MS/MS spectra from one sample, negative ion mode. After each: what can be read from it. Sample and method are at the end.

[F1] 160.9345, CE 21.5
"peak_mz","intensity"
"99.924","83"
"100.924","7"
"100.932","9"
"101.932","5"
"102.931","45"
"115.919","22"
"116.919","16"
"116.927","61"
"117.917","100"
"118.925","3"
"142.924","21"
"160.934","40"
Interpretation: Reads as inorganic or metal-containing ion. The spectrum may be mixed. Retention 215 s.

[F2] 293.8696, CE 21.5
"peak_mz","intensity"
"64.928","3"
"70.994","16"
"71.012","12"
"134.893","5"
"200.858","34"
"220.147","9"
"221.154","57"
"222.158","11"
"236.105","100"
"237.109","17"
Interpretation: Reads as inorganic or metal-containing ion. A better scan would help confirm this. The spectrum may be mixed. Retention 215 s.

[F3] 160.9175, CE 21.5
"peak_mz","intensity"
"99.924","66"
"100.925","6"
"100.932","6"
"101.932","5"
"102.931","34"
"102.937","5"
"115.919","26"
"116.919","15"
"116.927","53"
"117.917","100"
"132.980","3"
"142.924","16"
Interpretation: Reads as inorganic or metal-containing ion. The spectrum may be mixed. Retention 215 s.

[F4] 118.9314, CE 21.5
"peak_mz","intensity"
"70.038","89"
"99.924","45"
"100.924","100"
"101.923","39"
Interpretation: Reads as inorganic or metal-containing ion. The spectrum may be mixed. Retention 215 s.

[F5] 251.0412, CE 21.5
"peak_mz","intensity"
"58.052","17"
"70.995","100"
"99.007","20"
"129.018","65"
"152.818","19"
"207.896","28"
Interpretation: Ion formula probably C8H11O9-. A better scan would help confirm this. Retention 215 s.

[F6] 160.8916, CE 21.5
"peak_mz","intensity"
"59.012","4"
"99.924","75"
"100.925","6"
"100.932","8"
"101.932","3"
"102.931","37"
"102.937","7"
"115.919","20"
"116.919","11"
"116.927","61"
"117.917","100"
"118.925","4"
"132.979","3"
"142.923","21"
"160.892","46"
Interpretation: Reads as inorganic or metal-containing ion. The spectrum may be mixed. Retention 215 s.

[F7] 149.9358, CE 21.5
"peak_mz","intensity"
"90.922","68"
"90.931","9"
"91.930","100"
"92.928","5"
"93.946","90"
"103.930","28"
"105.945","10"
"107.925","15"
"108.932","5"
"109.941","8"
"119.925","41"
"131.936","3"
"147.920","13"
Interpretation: Reads as inorganic or metal-containing ion. Retention 216 s.

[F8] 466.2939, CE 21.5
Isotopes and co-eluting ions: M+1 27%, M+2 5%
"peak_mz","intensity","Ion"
"196.037","9","C5H11NO5P-"
"269.249","97","C17H33O2- (C5H12NO5P lost)"
"466.294","100","precursor"
Interpretation: Tentatively the lipid LPE 17:0 (C22H46NO7P, [M-H]-). Retention 216 s.

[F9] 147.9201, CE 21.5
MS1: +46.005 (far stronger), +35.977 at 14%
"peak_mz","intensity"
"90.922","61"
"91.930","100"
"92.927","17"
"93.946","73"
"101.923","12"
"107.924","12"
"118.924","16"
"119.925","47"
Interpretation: Reads as inorganic or metal-containing ion. Retention 217 s.

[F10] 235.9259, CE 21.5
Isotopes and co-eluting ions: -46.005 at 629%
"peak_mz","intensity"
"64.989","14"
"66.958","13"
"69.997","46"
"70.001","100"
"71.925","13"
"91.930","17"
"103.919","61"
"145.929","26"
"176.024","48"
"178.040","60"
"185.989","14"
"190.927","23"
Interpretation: Reads as inorganic or metal-containing ion. A better scan would help confirm this. Retention 217 s.

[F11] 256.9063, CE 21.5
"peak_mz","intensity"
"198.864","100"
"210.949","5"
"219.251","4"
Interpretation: Reads as inorganic or metal-containing ion. A better scan would help confirm this. Retention 217 s.

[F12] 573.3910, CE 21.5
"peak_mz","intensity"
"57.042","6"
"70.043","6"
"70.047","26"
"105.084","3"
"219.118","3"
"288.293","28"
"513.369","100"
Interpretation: Neutral losses: C2H4O2 to 513.369. Candidate ion formulas, none certain: C33H53N2O6- 0.16. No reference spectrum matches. Retention 217 s.

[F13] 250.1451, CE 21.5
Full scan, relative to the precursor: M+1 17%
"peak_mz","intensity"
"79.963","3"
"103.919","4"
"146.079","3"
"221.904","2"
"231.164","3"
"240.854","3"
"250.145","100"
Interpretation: Reads as inorganic or metal-containing ion. A better scan would help confirm this. Retention 217 s.

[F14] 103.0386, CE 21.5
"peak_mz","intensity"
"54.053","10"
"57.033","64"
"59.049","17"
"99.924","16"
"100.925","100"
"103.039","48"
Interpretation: Neutral losses: CH2O2 to 57.033. No formula scored well. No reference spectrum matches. The spectrum may be mixed. Retention 217 s.

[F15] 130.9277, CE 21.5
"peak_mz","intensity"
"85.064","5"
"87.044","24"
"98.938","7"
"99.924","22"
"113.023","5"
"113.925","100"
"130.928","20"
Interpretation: Reads as inorganic or metal-containing ion. Retention 218 s.

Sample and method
Source: Solanum lycopersicum
Acquired on: Thermo Q Exactive Plus Orbitrap
Material: roots
Method: C30 reversed phase, negative mode
Treatment: hypoxia (48 h waterlogging)
Strain: Moneymaker
Extract: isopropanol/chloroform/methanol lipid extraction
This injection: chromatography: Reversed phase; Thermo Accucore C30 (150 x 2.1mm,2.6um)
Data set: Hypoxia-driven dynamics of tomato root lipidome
